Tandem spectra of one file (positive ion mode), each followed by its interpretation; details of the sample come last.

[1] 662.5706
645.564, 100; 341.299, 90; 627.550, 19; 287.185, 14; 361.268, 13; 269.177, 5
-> Tentative composition C41H76NO5+. Some main peaks are unassigned, so the spectrum may be mixed. tR 3641 s.

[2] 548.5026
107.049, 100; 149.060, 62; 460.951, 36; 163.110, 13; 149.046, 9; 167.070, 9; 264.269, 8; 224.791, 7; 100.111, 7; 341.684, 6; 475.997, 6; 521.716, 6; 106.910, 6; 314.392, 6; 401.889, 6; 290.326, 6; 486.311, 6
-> [M+NH4]+ of C35H62O3; probably Irganox 1076, CCCCCCCCCCCCCCCCCCOC(=O)CCc1cc(C(C)(C)C)c(O)c(C(C)(C)C)c1 or a near isomer. Likely class: Fatty Acyls. A better scan would help confirm this. tR 3652 s.
Assigned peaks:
  107.049 C7H7O+
  149.060 C9H9O2+
  167.070 C9H11O3+
  264.269 C18H34N+
Ranked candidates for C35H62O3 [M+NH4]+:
  Irganox 1076, CCCCCCCCCCCCCCCCCCOC(=O)CCc1cc(C(C)(C)C)c(O)c(C(C)(C)C)c1, p=0.78
  other, p=0.22

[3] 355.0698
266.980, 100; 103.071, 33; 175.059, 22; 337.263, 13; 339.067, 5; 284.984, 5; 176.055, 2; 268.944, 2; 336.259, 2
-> Likely siloxane background ion. A better scan would help confirm this. tR 3658 s.

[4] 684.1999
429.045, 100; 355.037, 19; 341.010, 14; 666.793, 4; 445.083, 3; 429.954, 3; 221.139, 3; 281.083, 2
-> Likely siloxane background ion. A better scan would help confirm this. tR 3667 s.

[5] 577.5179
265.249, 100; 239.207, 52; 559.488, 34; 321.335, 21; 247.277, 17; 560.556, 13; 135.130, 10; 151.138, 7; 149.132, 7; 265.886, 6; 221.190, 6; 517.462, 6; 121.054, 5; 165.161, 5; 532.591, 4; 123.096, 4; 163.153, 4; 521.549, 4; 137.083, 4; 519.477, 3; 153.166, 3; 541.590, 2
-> Tentative composition C37H69O4+. tR 3717 s.

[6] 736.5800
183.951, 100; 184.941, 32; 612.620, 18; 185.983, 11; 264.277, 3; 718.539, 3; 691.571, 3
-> Tentative composition C40H83NO8P+. A better scan would help confirm this. Some main peaks are unassigned, so the spectrum may be mixed. tR 3723 s.

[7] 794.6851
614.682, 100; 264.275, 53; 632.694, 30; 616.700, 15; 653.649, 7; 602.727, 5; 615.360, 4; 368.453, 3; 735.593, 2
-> Tentative composition C48H92NO7+. tR 3758 s.

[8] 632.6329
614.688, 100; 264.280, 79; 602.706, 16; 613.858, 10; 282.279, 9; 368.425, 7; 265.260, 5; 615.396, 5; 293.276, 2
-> Ion formula C42H82NO2+; adduct and structure open. A better scan would help confirm this. Some main peaks are unassigned, so the spectrum may be mixed. tR 3764 s.

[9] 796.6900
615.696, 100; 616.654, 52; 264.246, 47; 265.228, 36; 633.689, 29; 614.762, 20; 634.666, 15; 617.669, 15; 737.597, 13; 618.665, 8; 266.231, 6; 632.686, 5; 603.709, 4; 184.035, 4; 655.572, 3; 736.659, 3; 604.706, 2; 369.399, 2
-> Tentative composition C48H92NO7+. What was isolated is the M+2 isotope of that ion. tR 3772 s.

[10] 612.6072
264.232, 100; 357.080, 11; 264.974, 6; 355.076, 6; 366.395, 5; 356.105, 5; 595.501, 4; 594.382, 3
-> Ranked ion formulas (unconfirmed): C42H78NO+ (score 0.11, explains 32%). tR 3795 s.

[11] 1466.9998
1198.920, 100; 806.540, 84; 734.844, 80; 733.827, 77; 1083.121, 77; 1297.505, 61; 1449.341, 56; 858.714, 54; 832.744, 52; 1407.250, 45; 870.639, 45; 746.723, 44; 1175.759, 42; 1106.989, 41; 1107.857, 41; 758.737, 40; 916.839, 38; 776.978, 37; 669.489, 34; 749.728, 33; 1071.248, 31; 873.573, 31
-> Tentative composition C81H146NO17P2+. Some main peaks are unassigned, so the spectrum may be mixed. tR 3807 s.

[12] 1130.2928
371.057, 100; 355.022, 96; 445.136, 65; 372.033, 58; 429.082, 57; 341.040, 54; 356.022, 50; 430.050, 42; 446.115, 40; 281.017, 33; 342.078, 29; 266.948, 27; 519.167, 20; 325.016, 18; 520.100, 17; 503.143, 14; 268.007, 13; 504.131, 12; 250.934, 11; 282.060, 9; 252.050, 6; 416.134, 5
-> Likely siloxane background ion. A better scan would help confirm this. tR 3809 s.

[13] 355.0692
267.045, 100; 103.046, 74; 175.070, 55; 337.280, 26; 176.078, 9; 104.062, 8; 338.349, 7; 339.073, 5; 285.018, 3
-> Likely siloxane background ion. A better scan would help confirm this. tR 3811 s.

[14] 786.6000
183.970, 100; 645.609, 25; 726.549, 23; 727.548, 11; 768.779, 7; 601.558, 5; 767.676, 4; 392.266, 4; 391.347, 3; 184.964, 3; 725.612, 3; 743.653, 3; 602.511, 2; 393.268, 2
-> Tentative composition C44H85NO8P+. A better scan would help confirm this. Some main peaks are unassigned, so the spectrum may be mixed. tR 3831 s.

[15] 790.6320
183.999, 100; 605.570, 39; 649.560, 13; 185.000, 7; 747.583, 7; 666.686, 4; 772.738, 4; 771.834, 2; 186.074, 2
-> Tentative composition C44H89NO8P+. A better scan would help confirm this. tR 3890 s.

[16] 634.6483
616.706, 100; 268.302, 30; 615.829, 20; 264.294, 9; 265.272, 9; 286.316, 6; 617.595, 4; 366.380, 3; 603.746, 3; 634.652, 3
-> Tentative composition C42H84NO2+. Some main peaks are unassigned, so the spectrum may be mixed. tR 3891 s.

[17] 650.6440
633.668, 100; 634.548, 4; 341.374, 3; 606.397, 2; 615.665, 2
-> Ion formula C42H84NO3+; adduct and structure open. A better scan would help confirm this. Some main peaks are unassigned, so the spectrum may be mixed. tR 3894 s.

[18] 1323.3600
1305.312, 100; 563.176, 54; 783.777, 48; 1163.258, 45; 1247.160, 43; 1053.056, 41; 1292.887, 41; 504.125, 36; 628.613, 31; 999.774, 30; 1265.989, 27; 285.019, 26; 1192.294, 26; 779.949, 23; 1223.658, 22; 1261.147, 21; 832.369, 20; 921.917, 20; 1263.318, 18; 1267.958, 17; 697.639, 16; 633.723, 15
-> Tentative composition C65H61Cl2N10O17+. Another ion of the same compound would help confirm this. tR 3938 s.

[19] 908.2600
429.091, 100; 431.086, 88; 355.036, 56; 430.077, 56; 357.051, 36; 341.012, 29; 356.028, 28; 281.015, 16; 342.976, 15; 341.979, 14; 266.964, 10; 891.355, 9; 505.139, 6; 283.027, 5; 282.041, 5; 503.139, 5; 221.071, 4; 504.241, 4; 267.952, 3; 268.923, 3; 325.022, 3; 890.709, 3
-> Likely siloxane background ion. A better scan would help confirm this. tR 3943 s.

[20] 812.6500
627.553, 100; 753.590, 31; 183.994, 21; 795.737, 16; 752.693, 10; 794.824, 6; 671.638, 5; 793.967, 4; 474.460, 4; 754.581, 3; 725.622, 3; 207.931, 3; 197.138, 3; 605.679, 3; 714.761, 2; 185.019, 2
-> Tentative composition C47H91NO7P+. tR 4007 s.

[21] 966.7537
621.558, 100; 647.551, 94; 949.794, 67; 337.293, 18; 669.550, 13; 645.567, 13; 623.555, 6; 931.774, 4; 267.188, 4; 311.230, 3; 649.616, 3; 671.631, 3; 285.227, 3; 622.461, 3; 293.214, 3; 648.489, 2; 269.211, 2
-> Tentative composition C63H100NO6+. Likely class: Glycerolipids. tR 4032 s.
Assigned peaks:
  621.558 C43H73O2+
  623.555 C46H71+
  645.567 C41H75NO4+•
  647.551 C40H73NO5+•
  669.550 C46H71NO2+•

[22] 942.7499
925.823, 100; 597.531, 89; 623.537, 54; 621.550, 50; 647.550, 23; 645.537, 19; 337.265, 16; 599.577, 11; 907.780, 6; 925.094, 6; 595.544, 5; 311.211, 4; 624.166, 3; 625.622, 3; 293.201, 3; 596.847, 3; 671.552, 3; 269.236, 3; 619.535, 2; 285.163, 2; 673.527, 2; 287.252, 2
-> Ion formula C61H100NO6+; adduct and structure open. Likely class: Glycerolipids. A better scan would help confirm this. tR 4052 s.
Assigned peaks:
  595.544 C41H71O2+
  599.577 C41H75O2+
  621.550 C42H71NO2+•
  623.537 C42H71O3+
  647.550 C40H73NO5+•

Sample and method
Sample origin: Mus musculus
Acquired on: LTQ Orbitrap Velos
Material: lung
Method: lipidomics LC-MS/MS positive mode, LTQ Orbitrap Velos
Time: 7 days
Dataset: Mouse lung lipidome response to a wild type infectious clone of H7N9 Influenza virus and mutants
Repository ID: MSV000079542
